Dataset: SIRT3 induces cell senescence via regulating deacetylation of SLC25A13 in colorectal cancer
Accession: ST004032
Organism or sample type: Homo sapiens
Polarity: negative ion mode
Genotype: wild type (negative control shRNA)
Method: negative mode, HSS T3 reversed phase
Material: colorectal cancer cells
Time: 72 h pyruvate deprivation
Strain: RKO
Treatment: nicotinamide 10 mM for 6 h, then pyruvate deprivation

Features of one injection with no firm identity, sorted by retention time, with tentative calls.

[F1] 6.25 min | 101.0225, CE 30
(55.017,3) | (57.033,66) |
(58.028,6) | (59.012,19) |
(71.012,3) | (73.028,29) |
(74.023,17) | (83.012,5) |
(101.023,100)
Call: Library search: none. No formula scored well. Precursor loses CO to 73.028, C2H2O to 59.012, CO2 to 57.033.

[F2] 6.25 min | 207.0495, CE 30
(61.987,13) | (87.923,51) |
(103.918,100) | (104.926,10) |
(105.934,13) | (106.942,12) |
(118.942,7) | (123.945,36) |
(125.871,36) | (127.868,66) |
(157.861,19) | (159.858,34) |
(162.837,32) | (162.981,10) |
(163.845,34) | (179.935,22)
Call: Likely inorganic or metal-containing ion. Confidence 0.80. The spectrum may be mixed.

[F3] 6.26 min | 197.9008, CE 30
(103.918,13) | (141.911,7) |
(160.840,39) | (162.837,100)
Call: Likely inorganic or metal-containing ion. Confidence 0.80. The spectrum may be mixed.

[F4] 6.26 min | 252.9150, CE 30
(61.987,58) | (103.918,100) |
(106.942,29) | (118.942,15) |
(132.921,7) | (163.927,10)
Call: Likely inorganic or metal-containing ion. Confidence 0.80.

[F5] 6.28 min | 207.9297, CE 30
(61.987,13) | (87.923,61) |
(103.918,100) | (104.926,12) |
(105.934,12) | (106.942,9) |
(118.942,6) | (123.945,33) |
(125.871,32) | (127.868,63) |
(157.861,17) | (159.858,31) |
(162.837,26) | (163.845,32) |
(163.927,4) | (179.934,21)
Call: Likely inorganic or metal-containing ion. Confidence 0.80.

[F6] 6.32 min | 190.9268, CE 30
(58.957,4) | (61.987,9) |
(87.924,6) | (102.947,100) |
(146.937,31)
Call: Likely inorganic or metal-containing ion. Confidence 0.80.

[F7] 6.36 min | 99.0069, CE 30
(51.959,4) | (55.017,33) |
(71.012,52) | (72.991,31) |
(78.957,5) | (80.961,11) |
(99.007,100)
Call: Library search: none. No formula scored well. Precursor loses CO to 71.012, CO2 to 55.017.

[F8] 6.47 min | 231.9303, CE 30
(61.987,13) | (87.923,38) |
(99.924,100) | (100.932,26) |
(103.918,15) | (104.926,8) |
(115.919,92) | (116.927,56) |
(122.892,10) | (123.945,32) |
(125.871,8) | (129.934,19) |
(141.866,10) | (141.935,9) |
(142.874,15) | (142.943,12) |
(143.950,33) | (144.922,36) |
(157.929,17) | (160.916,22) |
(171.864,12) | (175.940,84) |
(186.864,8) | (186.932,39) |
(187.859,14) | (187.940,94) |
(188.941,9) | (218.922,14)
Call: Likely inorganic or metal-containing ion. Confidence 0.80.

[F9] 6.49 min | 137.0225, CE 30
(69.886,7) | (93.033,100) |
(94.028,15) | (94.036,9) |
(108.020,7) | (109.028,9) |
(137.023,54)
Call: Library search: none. No formula scored well. Precursor loses CO2 to 93.033.

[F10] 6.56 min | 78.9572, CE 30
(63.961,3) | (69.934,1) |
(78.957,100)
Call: Likely inorganic or metal-containing ion. Confidence 0.80.

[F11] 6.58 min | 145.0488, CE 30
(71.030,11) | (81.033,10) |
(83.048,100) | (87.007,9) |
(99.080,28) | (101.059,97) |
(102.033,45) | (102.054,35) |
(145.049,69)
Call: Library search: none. No formula scored well. Precursor loses CO2 to 101.059, CH2O2 + H2O to 81.033.

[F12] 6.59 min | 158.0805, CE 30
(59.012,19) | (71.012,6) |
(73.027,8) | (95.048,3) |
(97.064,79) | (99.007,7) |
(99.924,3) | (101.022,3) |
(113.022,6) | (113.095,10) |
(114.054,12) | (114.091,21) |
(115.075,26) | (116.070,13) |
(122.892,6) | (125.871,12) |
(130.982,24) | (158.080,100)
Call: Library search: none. No formula scored well. Precursor loses C2H2O to 116.070, HNCO to 115.075, CO2 to 114.091.

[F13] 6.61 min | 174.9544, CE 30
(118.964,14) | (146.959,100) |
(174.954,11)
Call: Probably not a sample metabolite as such: calcium adduct ion, CaC3H3O6-. Confidence 0.89.

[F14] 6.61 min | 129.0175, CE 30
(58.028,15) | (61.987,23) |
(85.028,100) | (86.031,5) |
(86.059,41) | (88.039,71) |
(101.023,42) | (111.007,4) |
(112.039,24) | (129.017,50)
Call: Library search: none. No formula scored well. Precursor loses CO to 101.023, CO2 to 85.028. The spectrum may be mixed.

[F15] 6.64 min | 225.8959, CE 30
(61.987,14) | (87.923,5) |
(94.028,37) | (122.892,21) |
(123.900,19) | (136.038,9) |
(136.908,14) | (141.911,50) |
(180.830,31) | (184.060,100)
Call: Likely inorganic or metal-containing ion. Confidence 0.80.

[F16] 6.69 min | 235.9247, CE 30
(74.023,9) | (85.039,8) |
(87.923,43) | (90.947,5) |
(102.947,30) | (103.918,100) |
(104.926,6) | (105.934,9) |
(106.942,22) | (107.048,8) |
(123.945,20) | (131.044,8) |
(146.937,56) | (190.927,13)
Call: Likely inorganic or metal-containing ion. Confidence 0.80.

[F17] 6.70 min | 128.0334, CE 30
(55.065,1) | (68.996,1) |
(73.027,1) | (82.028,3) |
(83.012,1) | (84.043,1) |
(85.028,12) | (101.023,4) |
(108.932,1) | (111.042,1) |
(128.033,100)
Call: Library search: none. No formula scored well. Precursor loses HCN to 101.023, HNCO to 85.028, CH2O2 to 82.028.

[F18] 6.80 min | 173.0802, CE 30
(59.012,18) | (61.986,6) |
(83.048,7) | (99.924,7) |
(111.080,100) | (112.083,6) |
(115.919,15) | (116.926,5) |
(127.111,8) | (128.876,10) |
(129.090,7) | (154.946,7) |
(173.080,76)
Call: The ion is C8H13O4-. Much of the strong signal is not assigned to this ion.

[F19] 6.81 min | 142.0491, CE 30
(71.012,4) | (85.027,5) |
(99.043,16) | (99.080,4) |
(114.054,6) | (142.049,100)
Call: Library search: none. No formula scored well. Precursor loses CO to 114.054, HNCO to 99.043.
